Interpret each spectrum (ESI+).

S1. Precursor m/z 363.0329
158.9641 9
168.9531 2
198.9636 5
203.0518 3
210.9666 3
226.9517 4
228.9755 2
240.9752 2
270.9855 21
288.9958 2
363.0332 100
Reads as inorganic or metal-containing ion. RT 41 s.

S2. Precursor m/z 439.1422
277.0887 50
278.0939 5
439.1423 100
C15H28NaO13+; most likely C15H28O13 as [M+Na]+. No structure assigned. Likely class: Glycerolipids. RT 43 s.
Peak assignments: 277.0887: C9H18NaO8+ | 439.1423: C15H28NaO13+ precursor

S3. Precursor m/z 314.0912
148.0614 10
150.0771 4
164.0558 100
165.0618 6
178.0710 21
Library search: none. No confident formula. RT 56 s.

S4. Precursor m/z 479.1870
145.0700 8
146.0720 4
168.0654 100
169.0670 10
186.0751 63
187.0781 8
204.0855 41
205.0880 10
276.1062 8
Likely (NAG)(NAM)-None, CC(=O)NC1C(OC2C(CO)OC(O)C(NC(C)=O)C2OC(C)C(=O)O)OC(CO)C(O)C1O or a close isomer (C19H32N2O13, [M+H-H2O]+). Likely class: Organooxygen compounds. RT 85 s.
Possible structures (probability): (NAG)(NAM)-None, CC(=O)NC1C(OC2C(CO)OC(O)C(NC(C)=O)C2OC(C)C(=O)O)OC(CO)C(O)C1O as [M+H-H2O]+ (47%) | (NAG)(anNAM)-None, CC(=O)NC1C(OC2C3COC(O3)C(NC(C)=O)C2OC(C)C(=O)O)OC(CO)C(O)C1O as [M+H]+ (7%) | CC(=O)NC(C=O)C(OC(=O)C(C)OC1C(O)C(CO)OC(O)C1NC(C)=O)C(O)C(O)CO as [M+H-H2O]+ (5%) | beta-MurNAc-(1->4)-GlcpNAc, CC(=O)NC1C(O)OC(CO)C(OC2OC(CO)C(O)C(OC(C)C(=O)O)C2NC(C)=O)C1O as [M+H-H2O]+ (3%) | something else (38%)
Peak assignments: 168.0654: C8H10NO3+ | 186.0751: C8H12NO4+ | 204.0855: C8H14NO5+ | 276.1062: C11H18NO7+

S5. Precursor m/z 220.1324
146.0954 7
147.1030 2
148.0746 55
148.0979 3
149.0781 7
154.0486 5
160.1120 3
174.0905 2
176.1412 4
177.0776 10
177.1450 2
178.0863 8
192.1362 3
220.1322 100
C13H18NO2+; most likely C13H17NO2 as [M+H]+. No structure assigned. RT 100 s.
Peak assignments: 146.0954: C10H12N+ loss of C3H6O2 | 148.0746: C9H10NO+ loss of C4H8O | 160.1120: C11H14N+ loss of C2H4O2 | 177.0776: C10H11NO2+• | 178.0863: C10H12NO2+ loss of C3H6 | 220.1322: C13H18NO2+ precursor

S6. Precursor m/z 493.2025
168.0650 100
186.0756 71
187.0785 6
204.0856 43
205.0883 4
Best ion formula, uncertain: C20H33N2O12+. RT 116 s.
Peak assignments: 168.0650: C8H10NO3+ | 186.0756: C8H12NO4+ | 204.0856: C8H14NO5+

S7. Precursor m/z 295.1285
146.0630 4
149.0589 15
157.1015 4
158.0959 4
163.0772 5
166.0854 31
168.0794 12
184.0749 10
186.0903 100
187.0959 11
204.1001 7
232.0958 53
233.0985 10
Tentatively Glutamylphenylalanine, NC(CCC(=O)NC(Cc1ccccc1)C(=O)O)C(=O)O or a related isomer (C14H18N2O5, [M+H]+). Likely class: Carboxylic acids and derivatives. RT 137 s.
Possible structures for C14H18N2O5 [M+H]+ (probability): Glutamylphenylalanine, NC(CCC(=O)NC(Cc1ccccc1)C(=O)O)C(=O)O (48%) | NC(=O)CCC(NC(Cc1ccccc1)C(=O)O)C(=O)O (3%) | something else (49%)
Peak assignments: 149.0589: C9H9O2+ | 157.1015: C12H13+ | 158.0959: C11H12N+ | 166.0854: C9H12NO2+ | 168.0794: C12H10N+ | 184.0749: C12H10NO+ | 186.0903: C12H12NO+ | 232.0958: C13H14NO3+ loss of CH5NO2

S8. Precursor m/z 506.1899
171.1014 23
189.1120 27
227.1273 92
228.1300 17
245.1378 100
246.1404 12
Tentatively the lipid SQMG 9:1;O2 (C18H32O13S, [M+NH4]+). RT 169 s.
Peak assignments: 171.1014: C9H15O3+ | 189.1120: C9H17O4+ | 227.1273: C12H19O4+ | 245.1378: C12H21O5+

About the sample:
Sample origin: Synechococcus sp.
Instrument: maXis
This injection: extract: PPL solid phase extract in 50% methanol; method: positive mode, MS2, maXis; material: algae extract only (Synechococcus)
Data set: DOM LCMS Interlab Ring Trial - Lab 10
Tags: Interlab DOM LCMS ring trial
